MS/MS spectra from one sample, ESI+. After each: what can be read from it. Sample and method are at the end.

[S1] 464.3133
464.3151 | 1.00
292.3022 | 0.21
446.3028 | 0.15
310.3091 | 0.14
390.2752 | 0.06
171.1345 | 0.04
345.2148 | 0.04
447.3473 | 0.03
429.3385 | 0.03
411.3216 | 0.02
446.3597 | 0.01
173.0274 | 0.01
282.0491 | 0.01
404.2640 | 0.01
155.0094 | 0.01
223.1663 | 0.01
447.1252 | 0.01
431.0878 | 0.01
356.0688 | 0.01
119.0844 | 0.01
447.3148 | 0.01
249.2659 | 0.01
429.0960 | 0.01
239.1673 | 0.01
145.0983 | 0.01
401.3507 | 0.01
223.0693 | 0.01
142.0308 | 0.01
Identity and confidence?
Probably LPE O-18:2, C23H46NO6P, as [M+H]+. tR 2.2 min.
Peak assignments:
- 292.3022 C20H38N+ (C3H9O6P lost)
- 310.3091 C20H40NO+ (C3H7O5P lost)
- 390.2752 C20H41NO4P+ (C3H6O2 lost)
- 446.3028 C23H45NO5P+ (H2O lost)
- 464.3151 C23H47NO6P+ precursor

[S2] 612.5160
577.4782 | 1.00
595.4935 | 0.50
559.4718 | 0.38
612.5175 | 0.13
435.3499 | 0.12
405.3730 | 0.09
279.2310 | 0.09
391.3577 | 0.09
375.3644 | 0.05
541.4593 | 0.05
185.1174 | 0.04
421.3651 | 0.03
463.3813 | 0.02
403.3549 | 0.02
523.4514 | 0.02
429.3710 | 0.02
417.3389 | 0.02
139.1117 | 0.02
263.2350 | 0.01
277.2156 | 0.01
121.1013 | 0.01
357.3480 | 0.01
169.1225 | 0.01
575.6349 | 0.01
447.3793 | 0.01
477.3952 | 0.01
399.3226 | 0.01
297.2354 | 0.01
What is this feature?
Ion C36H70NO6+, likely [M+NH4]+ of C36H66O6; structure open. tR 2.2 min.

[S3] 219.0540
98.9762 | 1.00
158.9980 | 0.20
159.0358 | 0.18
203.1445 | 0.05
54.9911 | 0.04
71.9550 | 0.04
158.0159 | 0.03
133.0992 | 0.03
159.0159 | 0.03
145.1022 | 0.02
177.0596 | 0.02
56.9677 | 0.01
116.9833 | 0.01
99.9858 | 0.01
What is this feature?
Likely metal adduct ion. tR 2.2 min.

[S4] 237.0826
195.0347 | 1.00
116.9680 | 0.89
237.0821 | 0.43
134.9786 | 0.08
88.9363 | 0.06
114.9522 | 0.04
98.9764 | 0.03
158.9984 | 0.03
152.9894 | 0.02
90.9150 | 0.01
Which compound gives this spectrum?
Reads as calcium adduct ion (CaC8H21O3S+). tR 2.2 min.

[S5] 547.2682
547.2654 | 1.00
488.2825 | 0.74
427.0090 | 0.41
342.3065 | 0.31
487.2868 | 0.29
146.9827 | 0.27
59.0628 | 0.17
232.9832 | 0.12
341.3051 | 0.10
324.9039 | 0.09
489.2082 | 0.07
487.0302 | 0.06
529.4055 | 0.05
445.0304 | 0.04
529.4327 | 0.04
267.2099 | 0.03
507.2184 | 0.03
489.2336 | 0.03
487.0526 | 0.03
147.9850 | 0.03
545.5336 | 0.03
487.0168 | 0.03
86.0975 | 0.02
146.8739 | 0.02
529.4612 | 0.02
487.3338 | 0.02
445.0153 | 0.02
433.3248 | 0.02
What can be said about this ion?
Best ion formula, uncertain: C25H45N2O7P2+. Another ion of the same compound would help confirm this. tR 2.3 min.

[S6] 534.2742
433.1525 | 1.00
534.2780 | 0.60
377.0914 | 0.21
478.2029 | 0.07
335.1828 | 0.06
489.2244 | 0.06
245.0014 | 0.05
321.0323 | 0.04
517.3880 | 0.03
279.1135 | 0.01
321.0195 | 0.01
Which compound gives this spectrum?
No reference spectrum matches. Ranked ion formulas (unconfirmed): C29H41KN3O4+ (score 0.50, explains 67%). If right, neutral C29H41N3O4, [M+K]+. Assuming C29H41KN3O4+: fragment formulas: 433.1525 C23H26KN2O4+, 377.0914 C19H18KN2O4+. tR 2.2 min.

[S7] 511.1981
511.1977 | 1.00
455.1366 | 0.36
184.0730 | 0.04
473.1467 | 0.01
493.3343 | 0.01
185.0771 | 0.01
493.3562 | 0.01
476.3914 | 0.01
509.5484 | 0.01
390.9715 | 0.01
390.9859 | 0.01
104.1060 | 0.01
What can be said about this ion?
Ion C23H38NaO7P2+, likely [M+Na]+ of C23H38O7P2; structure open. Another ion of the same compound would help confirm this. tR 2.2 min.
Peak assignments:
- 455.1366 C19H30NaO7P2+ (C4H8 lost)
- 511.1977 C23H38NaO7P2+ precursor

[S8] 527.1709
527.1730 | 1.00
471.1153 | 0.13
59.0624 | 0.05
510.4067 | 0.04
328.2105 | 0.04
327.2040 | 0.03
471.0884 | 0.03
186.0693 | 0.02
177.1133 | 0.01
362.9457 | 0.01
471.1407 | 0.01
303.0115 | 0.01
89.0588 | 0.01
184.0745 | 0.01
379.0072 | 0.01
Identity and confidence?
Best ion formula, uncertain: C23H38KO7P2+. Another ion of the same compound would help confirm this. tR 2.2 min.

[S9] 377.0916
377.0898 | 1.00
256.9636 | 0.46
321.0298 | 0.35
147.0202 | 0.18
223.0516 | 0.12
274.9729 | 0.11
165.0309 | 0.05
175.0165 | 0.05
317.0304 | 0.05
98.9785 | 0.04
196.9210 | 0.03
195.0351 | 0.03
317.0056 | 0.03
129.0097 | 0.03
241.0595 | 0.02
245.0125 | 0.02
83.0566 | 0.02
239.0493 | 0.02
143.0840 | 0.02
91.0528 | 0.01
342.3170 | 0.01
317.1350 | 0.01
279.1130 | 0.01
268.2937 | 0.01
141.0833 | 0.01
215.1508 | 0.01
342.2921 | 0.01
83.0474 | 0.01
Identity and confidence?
Reads as iron adduct ion (FeC17H23NO5+). tR 2.2 min.

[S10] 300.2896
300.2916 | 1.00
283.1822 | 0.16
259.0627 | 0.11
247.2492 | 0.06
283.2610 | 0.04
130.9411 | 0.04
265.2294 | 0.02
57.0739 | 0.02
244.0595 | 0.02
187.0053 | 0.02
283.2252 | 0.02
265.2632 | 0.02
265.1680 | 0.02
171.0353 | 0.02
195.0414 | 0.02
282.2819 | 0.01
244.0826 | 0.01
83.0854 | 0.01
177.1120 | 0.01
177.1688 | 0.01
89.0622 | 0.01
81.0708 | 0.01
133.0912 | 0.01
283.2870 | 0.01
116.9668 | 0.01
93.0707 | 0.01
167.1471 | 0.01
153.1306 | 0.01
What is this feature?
Best ion formula, uncertain: C18H38NO2+. tR 2.5 min.

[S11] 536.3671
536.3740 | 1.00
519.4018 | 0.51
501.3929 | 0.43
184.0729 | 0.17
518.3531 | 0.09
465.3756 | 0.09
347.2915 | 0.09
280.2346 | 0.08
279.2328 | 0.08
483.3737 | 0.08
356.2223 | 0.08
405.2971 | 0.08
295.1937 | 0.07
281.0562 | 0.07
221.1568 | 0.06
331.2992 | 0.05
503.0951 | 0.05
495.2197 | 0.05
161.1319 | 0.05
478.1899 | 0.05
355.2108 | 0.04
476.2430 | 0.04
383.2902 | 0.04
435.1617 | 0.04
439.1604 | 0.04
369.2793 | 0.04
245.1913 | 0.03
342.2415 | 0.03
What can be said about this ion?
Ion formula C27H55NO7P+; adduct and structure open. This scan alone may not settle the call. tR 2.3 min.

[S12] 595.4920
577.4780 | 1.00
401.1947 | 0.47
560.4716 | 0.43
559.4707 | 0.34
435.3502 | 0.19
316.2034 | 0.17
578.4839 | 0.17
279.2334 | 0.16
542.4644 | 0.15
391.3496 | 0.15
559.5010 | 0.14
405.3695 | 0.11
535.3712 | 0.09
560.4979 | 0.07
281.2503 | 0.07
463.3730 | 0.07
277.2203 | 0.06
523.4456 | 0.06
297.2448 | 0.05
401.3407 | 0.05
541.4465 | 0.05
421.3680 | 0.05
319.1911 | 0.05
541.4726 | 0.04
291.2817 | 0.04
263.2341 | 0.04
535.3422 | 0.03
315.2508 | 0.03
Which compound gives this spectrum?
Ion formula C36H67O6+; adduct and structure open. This scan alone may not settle the call. tR 2.6 min.

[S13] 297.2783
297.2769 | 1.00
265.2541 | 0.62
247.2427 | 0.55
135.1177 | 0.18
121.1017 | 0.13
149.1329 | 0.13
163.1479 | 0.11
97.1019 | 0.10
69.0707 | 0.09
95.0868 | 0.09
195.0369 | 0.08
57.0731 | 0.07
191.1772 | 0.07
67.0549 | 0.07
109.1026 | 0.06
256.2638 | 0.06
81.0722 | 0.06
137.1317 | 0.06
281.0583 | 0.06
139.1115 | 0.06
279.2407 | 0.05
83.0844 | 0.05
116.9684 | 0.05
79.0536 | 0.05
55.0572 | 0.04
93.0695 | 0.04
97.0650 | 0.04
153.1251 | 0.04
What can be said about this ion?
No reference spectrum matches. Ranked ion formulas (unconfirmed): C19H37O2+ (score 0.86, explains 70%). If right, neutral C19H36O2, [M+H]+. Assuming C19H37O2+: peaks explained: 265.2541 C18H33O+, 247.2427 C18H31+, 163.1479 C12H19+, 149.1329 C11H17+, 139.1115 C9H15O+, 137.1317 C10H17+, 135.1177 C10H15+, 121.1017 C9H13+, 97.1019 C7H13+, 97.0650 C6H9O+, 95.0868 C7H11+, 93.0695 C7H9+, 79.0536 C6H7+, 69.0707 C5H9+, 67.0549 C5H7+. Precursor loses CH4O to 265.2541. tR 2.6 min.

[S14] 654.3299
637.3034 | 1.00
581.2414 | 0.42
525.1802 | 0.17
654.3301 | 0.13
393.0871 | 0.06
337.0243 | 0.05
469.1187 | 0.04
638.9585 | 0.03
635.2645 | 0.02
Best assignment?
[M+NH4]+ of C33H50O8P2; best candidate, uncertain: CC(C)(C)c1ccc(OP2(=O)OCC3(CO2)COP(=O)(Oc2ccc(C(C)(C)C)cc2C(C)(C)C)OC3)c(C(C)(C)C)c1. tR 2.6 min.
Peak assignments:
- 337.0243 C11H15O8P2+
- 393.0871 C15H23O8P2+
- 525.1802 C25H35O8P2+ (C8H19N lost)
- 581.2414 C29H43O8P2+ (C4H11N lost)
- 637.3034 C33H51O8P2+ (NH3 lost)
- 654.3301 C33H54NO8P2+ precursor
Possible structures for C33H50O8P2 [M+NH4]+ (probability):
- CC(C)(C)c1ccc(OP2(=O)OCC3(CO2)COP(=O)(Oc2ccc(C(C)(C)C)cc2C(C)(C)C)OC3)c(C(C)(C)C)c1: 0.63
- something else: 0.37

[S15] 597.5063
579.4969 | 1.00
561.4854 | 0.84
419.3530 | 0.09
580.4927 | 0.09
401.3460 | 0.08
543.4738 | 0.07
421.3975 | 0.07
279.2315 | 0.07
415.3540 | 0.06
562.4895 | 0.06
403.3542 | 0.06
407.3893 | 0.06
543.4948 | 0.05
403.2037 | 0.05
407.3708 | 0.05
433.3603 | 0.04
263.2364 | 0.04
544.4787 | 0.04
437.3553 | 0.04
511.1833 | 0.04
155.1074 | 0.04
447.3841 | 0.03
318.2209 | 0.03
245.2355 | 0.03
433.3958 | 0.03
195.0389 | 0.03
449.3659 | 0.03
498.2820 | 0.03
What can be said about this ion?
Best ion formula, uncertain: C36H69O6+. tR 2.3 min.
Peak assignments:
- 279.2315 C18H31O2+
- 407.3893 C27H51O2+ (C9H18O4 lost)
- 561.4854 C36H65O4+ (2 H2O lost)
- 579.4969 C36H67O5+ (H2O lost)

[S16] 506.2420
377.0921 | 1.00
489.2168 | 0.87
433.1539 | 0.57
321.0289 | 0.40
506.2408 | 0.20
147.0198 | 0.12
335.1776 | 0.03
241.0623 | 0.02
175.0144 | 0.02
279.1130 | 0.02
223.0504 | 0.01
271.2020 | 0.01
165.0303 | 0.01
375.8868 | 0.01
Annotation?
Ion C23H42NO7P2+, likely [M+NH4]+ of C23H38O7P2; structure open. tR 2.3 min.
Peak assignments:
- 321.0289 C11H15O7P2+ (C12H27N lost)
- 377.0921 C15H23O7P2+ (C8H19N lost)
- 433.1539 C19H31O7P2+ (C4H11N lost)
- 489.2168 C23H39O7P2+ (NH3 lost)
- 506.2408 C23H42NO7P2+ precursor
Possible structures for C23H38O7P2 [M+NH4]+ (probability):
- CC(C)(C)c1cc(C(C)(C)C)c(OP2OCC3(CO2)COP(=O)(O)OC3)c(C(C)(C)C)c1 (in silico): 0.18
- something else: 0.82

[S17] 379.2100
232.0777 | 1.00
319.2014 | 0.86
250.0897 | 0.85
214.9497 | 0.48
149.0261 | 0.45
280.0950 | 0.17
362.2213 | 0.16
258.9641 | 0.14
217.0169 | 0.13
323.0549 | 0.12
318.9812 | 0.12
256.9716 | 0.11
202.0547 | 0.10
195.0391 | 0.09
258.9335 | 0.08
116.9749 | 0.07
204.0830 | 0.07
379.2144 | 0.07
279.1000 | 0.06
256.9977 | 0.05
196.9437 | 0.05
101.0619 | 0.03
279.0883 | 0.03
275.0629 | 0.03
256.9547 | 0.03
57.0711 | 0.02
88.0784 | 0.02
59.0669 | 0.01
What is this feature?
Best ion formula, uncertain: C21H31O6+. This scan alone may not settle the call. Some main peaks are unassigned, so the spectrum may be mixed. tR 2.2 min.

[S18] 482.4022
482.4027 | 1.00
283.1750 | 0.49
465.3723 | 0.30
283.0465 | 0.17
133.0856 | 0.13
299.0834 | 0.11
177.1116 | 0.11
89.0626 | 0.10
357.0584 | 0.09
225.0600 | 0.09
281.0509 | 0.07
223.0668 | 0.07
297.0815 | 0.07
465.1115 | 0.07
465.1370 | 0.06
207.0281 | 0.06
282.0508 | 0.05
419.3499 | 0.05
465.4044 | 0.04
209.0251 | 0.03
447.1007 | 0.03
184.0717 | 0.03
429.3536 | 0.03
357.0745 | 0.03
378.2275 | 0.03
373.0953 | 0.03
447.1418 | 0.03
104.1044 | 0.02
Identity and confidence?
Ion formula C25H56NO7+; adduct and structure open. This scan alone may not settle the call. tR 2.2 min.

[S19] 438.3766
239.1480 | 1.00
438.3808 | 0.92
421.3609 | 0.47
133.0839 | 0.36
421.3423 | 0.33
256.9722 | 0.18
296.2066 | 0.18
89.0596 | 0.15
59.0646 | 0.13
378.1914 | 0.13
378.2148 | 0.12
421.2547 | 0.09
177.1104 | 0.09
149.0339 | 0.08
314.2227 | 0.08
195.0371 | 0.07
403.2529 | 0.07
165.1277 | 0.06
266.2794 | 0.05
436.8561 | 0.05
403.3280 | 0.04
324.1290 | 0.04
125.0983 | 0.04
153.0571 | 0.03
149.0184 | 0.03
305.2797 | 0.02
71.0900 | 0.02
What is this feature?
Ion formula C23H52NO6+; adduct and structure open. This scan alone may not settle the call. tR 2.4 min.

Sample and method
Sample origin: Homo sapiens
Method: positive mode QTOF
Material: fasted plasma
Clinical group: bipolar disorder (type I)
Dataset: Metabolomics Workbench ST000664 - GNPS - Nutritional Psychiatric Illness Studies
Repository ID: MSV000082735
